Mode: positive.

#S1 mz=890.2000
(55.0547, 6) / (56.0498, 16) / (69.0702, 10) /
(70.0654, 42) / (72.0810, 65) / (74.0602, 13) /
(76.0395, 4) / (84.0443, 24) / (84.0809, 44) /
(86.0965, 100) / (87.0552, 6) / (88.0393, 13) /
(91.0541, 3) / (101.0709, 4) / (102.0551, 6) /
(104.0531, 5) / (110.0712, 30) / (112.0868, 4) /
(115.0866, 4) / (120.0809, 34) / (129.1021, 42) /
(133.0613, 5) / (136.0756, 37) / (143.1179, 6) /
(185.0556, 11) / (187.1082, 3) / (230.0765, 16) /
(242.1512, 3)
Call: Low-mass fragments fit 143.1179 C7H15N2O+, 136.0756 C8H10NO+, 120.0809 C8H10N+, 110.0712 C5H8N3+, 102.0551 C4H8NO2+, 88.0393 C3H6NO2+, 87.0552 C3H7N2O+, 86.0965 C5H12N+, 84.0809 C5H10N+, 84.0443 C4H6NO+, 74.0602 C3H8NO+, 72.0810 C4H10N+, 70.0654 C4H8N+, 69.0702 C5H9+, 56.0498 C3H6N+, 55.0547 C4H7+. Often a marker: 136.0756 (tyrosine immonium), 120.0809 (phenylalanine immonium), 110.0712 (histidine immonium); isomers are possible. No confident formula. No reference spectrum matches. Elutes at 347 s.

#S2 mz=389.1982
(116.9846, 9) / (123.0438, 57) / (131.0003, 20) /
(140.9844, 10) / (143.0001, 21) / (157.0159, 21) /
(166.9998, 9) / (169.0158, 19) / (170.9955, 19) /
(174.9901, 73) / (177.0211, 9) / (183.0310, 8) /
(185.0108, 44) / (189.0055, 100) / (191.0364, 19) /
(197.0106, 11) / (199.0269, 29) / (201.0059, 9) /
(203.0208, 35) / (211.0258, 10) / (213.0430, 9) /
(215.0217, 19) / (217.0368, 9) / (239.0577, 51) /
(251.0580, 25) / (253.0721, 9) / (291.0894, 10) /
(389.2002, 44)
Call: Likely metal adduct ion. Confidence 0.86. Elutes at 495 s.

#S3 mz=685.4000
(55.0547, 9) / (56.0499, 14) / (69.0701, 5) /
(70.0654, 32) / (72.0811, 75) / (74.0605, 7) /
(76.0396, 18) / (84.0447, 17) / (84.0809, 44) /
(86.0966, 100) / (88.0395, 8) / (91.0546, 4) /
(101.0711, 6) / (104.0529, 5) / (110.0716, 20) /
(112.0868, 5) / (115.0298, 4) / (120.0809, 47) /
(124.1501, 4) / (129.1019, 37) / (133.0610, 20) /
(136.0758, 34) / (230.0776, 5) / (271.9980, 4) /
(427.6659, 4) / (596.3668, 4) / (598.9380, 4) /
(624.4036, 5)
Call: Low-mass fragments fit 136.0758 C8H10NO+, 120.0809 C8H10N+, 101.0711 C4H9N2O+, 88.0395 C3H6NO2+, 86.0966 C5H12N+, 84.0809 C5H10N+, 84.0447 C4H6NO+, 76.0396 C2H6NO2+, 74.0605 C3H8NO+, 72.0811 C4H10N+, 70.0654 C4H8N+, 69.0701 C5H9+, 56.0499 C3H6N+, 55.0547 C4H7+. Often a marker: 136.0758 (tyrosine immonium), 120.0809 (phenylalanine immonium), 86.0966 (leucine or isoleucine immonium); isomers are possible. No confident formula. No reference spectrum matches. Elutes at 357 s.

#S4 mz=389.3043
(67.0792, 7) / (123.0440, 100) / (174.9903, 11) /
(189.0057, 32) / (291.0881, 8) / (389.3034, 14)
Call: Ion formula probably C25H41O3+. Confidence 0.72. Elutes at 498 s.
Peak formulas, by exact mass: 123.0440 C7H7O2+; 389.3034 C25H41O3+ (precursor)

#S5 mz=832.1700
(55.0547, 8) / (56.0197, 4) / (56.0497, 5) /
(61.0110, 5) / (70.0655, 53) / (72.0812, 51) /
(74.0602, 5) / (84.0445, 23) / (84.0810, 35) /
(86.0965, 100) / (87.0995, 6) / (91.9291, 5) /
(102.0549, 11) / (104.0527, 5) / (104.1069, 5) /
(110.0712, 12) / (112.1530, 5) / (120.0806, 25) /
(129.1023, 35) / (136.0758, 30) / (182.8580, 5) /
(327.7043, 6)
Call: Low-mass fragments fit 136.0758 C8H10NO+, 129.1023 C6H13N2O+, 120.0806 C8H10N+, 110.0712 C5H8N3+, 104.1069 C5H14NO+, 102.0549 C4H8NO2+, 86.0965 C5H12N+, 84.0810 C5H10N+, 84.0445 C4H6NO+, 74.0602 C3H8NO+, 72.0812 C4H10N+, 70.0655 C4H8N+, 55.0547 C4H7+. Often a marker: 136.0758 (tyrosine immonium), 120.0806 (phenylalanine immonium), 86.0965 (leucine or isoleucine immonium); isomers are possible. No confident formula. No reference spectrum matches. Elutes at 363 s.

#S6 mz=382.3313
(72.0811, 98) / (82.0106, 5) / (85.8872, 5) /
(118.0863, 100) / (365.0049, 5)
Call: Tentatively the lipid FA 18:1 amide of norvaline (C23H43NO3, [M+H]+). Confidence 0.51. Elutes at 485 s.
Peak formulas, by exact mass: 72.0811 C4H10N+; 118.0863 C5H12NO2+

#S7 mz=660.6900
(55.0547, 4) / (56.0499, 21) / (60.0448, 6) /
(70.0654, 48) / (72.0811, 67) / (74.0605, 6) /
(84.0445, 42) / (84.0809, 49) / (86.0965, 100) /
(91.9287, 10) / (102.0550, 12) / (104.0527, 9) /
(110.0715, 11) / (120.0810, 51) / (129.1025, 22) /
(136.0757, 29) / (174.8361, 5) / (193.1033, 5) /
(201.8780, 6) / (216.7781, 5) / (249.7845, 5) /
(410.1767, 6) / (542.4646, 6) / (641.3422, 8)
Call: Low-mass fragments fit 136.0757 C8H10NO+, 129.1025 C6H13N2O+, 120.0810 C8H10N+, 110.0715 C5H8N3+, 102.0550 C4H8NO2+, 86.0965 C5H12N+, 84.0809 C5H10N+, 84.0445 C4H6NO+, 74.0605 C3H8NO+, 72.0811 C4H10N+, 70.0654 C4H8N+, 60.0448 C2H6NO+, 56.0499 C3H6N+. Often a marker: 136.0757 (tyrosine immonium), 120.0810 (phenylalanine immonium), 86.0965 (leucine or isoleucine immonium); isomers are possible. No confident formula. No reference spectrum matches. Elutes at 333 s.

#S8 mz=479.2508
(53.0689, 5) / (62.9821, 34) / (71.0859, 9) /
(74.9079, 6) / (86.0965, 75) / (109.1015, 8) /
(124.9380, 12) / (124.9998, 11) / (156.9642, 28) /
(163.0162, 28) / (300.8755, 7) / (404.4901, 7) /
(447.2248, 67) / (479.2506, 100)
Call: Neutral losses: CH4O to 447.2248. Low-mass fragments fit 109.1015 C8H13+, 86.0965 C5H12N+, 71.0859 C5H11+. Often a marker: 86.0965 (leucine or isoleucine immonium); isomers are possible. No confident formula. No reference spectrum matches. Elutes at 505 s.

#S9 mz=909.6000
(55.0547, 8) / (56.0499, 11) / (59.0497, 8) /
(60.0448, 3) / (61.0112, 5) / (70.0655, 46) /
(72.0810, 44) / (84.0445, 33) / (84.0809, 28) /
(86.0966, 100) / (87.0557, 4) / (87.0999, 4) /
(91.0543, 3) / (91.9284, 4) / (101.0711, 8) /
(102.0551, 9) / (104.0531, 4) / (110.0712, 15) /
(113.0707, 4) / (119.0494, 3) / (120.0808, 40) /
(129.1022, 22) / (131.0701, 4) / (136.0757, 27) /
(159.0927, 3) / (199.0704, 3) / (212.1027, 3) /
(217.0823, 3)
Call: Low-mass fragments fit 136.0757 C8H10NO+, 129.1022 C6H13N2O+, 120.0808 C8H10N+, 110.0712 C5H8N3+, 102.0551 C4H8NO2+, 101.0711 C4H9N2O+, 86.0966 C5H12N+, 84.0809 C5H10N+, 84.0445 C4H6NO+, 72.0810 C4H10N+, 70.0655 C4H8N+, 59.0497 C3H7O+, 56.0499 C3H6N+, 55.0547 C4H7+. Often a marker: 136.0757 (tyrosine immonium), 120.0808 (phenylalanine immonium), 86.0966 (leucine or isoleucine immonium); isomers are possible. No confident formula. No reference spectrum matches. Elutes at 334 s.

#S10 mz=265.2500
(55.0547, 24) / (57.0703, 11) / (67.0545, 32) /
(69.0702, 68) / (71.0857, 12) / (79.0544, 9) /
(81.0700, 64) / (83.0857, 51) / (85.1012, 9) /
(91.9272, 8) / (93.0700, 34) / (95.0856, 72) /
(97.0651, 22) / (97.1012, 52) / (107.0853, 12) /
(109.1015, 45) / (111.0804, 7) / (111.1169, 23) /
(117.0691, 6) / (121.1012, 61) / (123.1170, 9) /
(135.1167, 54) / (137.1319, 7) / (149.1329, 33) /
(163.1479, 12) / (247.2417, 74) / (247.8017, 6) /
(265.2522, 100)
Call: Low-mass fragments fit 137.1319 C10H17+, 85.1012 C6H13+, 71.0857 C5H11+, 57.0703 C4H9+, 55.0547 C4H7+. No confident formula. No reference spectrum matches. Elutes at 550 s.

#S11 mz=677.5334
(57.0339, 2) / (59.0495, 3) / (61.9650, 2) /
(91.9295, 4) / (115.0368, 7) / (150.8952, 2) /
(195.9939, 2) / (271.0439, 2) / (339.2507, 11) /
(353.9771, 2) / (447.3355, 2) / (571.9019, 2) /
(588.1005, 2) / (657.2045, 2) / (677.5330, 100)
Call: Low-mass fragments fit 59.0495 C3H7O+, 57.0339 C3H5O+. No confident formula. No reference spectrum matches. Elutes at 601 s.

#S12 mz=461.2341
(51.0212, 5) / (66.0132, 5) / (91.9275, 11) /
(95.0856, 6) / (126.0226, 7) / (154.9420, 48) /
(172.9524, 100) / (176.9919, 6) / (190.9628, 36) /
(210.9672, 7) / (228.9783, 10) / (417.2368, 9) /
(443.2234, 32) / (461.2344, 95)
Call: Neutral losses: H2O to 443.2234. Low-mass fragments fit 95.0856 C7H11+. No confident formula. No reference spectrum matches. Elutes at 418 s.

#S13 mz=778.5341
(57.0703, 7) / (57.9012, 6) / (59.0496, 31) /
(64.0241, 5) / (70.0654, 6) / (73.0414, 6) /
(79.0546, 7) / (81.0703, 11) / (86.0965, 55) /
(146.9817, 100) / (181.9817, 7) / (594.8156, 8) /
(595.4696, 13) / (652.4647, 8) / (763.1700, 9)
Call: Tentatively the lipid PC 34:3 (C42H78NO8P, [M+Na]+). Confidence 0.58. Elutes at 469 s.
Peak formulas, by exact mass: 57.0703 C4H9+; 59.0496 C3H7O+; 70.0654 C4H8N+; 79.0546 C6H7+; 81.0703 C6H9+; 86.0965 C5H12N+; 146.9817 C2H5NaO4P+; 181.9817 CH6NNaO6P+

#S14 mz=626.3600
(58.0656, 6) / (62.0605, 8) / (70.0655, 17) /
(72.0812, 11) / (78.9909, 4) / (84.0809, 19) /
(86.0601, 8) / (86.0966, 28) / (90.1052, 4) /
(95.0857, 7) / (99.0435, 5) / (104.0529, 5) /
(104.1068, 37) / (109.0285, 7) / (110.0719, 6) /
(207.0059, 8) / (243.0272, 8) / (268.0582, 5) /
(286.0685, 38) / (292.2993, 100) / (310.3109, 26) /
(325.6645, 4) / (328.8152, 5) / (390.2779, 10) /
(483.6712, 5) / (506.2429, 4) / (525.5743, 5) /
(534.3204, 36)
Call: Low-mass fragments fit 109.0285 C6H5O2+, 104.1068 C5H14NO+, 95.0857 C7H11+, 86.0966 C5H12N+, 86.0601 C4H8NO+, 84.0809 C5H10N+, 72.0812 C4H10N+, 70.0655 C4H8N+, 62.0605 C2H8NO+, 58.0656 C3H8N+. Often a marker: 104.1068 (choline), 86.0966 (leucine or isoleucine immonium), 84.0809 (lysine or pipecolate immonium); isomers are possible. No confident formula. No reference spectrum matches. Elutes at 382 s.

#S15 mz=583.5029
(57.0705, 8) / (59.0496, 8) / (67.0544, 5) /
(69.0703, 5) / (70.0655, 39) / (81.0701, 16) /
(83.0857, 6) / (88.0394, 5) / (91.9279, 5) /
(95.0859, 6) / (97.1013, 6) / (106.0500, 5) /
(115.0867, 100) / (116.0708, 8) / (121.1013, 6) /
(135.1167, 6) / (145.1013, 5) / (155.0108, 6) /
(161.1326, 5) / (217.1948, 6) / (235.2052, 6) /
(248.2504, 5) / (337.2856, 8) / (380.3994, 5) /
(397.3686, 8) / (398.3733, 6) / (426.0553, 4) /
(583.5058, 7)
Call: Ion formula probably C34H67N2O5+. Confidence 0.63. Elutes at 527 s.
Peak formulas, by exact mass: 57.0705 C4H9+; 59.0496 C3H7O+; 67.0544 C5H7+; 69.0703 C5H9+; 70.0655 C4H8N+; 81.0701 C6H9+; 83.0857 C6H11+; 88.0394 C3H6NO2+; 95.0859 C7H11+; 97.1013 C7H13+; 106.0500 C3H8NO3+; 115.0867 C5H11N2O+; 116.0708 C5H10NO2+; 121.1013 C9H13+; 135.1167 C10H15+; 145.1013 C11H13+; 161.1326 C12H17+; 217.1948 C16H25+; 235.2052 C16H27O+; 337.2856 C20H37N2O2+; 397.3686 C25H49O3+; 583.5058 C34H67N2O5+ (precursor)
Possible structures for C34H66N2O5 [M+H]+ (probability): 5-amino-2-(9-decanoyloxynonadecanoylamino)pentanoic acid, CCCCCCCCCCC(CCCCCCCC(=O)NC(CCCN)C(=O)O)OC(=O)CCCCCCCCC (16%); 5-amino-2-(9-undecanoyloxyoctadecanoylamino)pentanoic acid, CCCCCCCCCCC(=O)OC(CCCCCCCCC)CCCCCCCC(=O)NC(CCCN)C(=O)O (15%); 5-amino-2-(9-dodecanoyloxyheptadecanoylamino)pentanoic acid, CCCCCCCCCCCC(=O)OC(CCCCCCCC)CCCCCCCC(=O)NC(CCCN)C(=O)O (8%); 5-amino-2-(8-tridecanoyloxyhexadecanoylamino)pentanoic acid, CCCCCCCCCCCCC(=O)OC(CCCCCCCC)CCCCCCC(=O)NC(CCCN)C(=O)O (5%); 5-amino-2-(7-nonadecanoyloxydecanoylamino)pentanoic acid, CCCCCCCCCCCCCCCCCCC(=O)OC(CCC)CCCCCC(=O)NC(CCCN)C(=O)O (5%); other (51%)

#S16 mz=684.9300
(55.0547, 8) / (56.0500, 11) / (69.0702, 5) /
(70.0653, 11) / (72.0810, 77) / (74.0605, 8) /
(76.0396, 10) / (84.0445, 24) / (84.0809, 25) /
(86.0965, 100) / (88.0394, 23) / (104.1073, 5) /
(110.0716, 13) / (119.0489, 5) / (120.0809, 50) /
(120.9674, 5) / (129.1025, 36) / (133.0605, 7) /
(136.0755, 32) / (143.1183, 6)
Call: Low-mass fragments fit 143.1183 C7H15N2O+, 129.1025 C6H13N2O+, 120.0809 C8H10N+, 88.0394 C3H6NO2+, 86.0965 C5H12N+, 84.0809 C5H10N+, 84.0445 C4H6NO+, 76.0396 C2H6NO2+, 74.0605 C3H8NO+, 72.0810 C4H10N+, 70.0653 C4H8N+, 69.0702 C5H9+, 56.0500 C3H6N+, 55.0547 C4H7+. Often a marker: 120.0809 (phenylalanine immonium), 86.0965 (leucine or isoleucine immonium), 84.0809 (lysine or pipecolate immonium); isomers are possible. No confident formula. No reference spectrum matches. Elutes at 387 s.

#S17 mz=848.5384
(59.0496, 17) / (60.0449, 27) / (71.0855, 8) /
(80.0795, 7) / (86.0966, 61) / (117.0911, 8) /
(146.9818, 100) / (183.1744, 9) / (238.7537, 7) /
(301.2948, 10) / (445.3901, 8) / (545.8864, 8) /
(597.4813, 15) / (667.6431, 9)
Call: Low-mass fragments fit 117.0911 C6H13O2+, 86.0966 C5H12N+, 71.0855 C5H11+, 60.0449 C2H6NO+, 59.0496 C3H7O+. Often a marker: 86.0966 (leucine or isoleucine immonium); isomers are possible. No confident formula. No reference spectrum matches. Elutes at 530 s.

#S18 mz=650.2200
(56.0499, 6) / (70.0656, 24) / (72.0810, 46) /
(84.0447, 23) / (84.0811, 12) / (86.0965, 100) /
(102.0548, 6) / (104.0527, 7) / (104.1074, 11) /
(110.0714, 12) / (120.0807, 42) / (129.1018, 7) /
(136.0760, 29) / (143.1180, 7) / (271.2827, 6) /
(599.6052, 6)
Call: Low-mass fragments fit 143.1180 C7H15N2O+, 136.0760 C8H10NO+, 120.0807 C8H10N+, 110.0714 C5H8N3+, 104.1074 C5H14NO+, 102.0548 C4H8NO2+, 86.0965 C5H12N+, 84.0811 C5H10N+, 84.0447 C4H6NO+, 72.0810 C4H10N+, 70.0656 C4H8N+, 56.0499 C3H6N+. Often a marker: 136.0760 (tyrosine immonium), 120.0807 (phenylalanine immonium), 86.0965 (leucine or isoleucine immonium); isomers are possible. Tentative formulas, best first: C29H36N3O14+ 0.09. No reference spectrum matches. Elutes at 391 s.

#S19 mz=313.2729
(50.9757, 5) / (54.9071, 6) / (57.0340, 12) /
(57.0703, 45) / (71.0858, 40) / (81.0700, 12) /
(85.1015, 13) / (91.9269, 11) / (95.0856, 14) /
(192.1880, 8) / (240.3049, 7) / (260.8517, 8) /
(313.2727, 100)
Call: Likely the lipid MG 16:0 (C19H38O4, [M+H-H2O]+). Confidence 0.72. Elutes at 636 s.
Peak formulas, by exact mass: 57.0340 C3H5O+; 57.0703 C4H9+; 71.0858 C5H11+; 81.0700 C6H9+; 85.1015 C6H13+; 95.0856 C7H11+; 313.2727 C19H37O3+ (precursor)

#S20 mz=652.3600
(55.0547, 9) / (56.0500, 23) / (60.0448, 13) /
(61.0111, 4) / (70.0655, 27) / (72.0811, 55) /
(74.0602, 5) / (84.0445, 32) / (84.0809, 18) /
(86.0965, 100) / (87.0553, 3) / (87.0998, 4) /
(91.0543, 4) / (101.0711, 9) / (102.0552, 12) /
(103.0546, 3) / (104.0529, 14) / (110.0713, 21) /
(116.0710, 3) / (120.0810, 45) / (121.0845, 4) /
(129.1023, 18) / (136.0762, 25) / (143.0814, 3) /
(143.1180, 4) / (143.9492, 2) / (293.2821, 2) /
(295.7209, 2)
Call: Low-mass fragments fit 136.0762 C8H10NO+, 129.1023 C6H13N2O+, 120.0810 C8H10N+, 110.0713 C5H8N3+, 102.0552 C4H8NO2+, 101.0711 C4H9N2O+, 86.0965 C5H12N+, 84.0809 C5H10N+, 84.0445 C4H6NO+, 72.0811 C4H10N+, 70.0655 C4H8N+, 60.0448 C2H6NO+, 56.0500 C3H6N+, 55.0547 C4H7+. Often a marker: 136.0762 (tyrosine immonium), 120.0810 (phenylalanine immonium), 110.0713 (histidine immonium); isomers are possible. No confident formula. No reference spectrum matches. Elutes at 327 s.

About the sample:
Source: Mus musculus
Acquired on: Q Exactive
Sample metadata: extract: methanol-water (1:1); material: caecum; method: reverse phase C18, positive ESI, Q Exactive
Dataset: ABX 3D Mouse Plates 1-16
Keywords: 3DMouse
Repository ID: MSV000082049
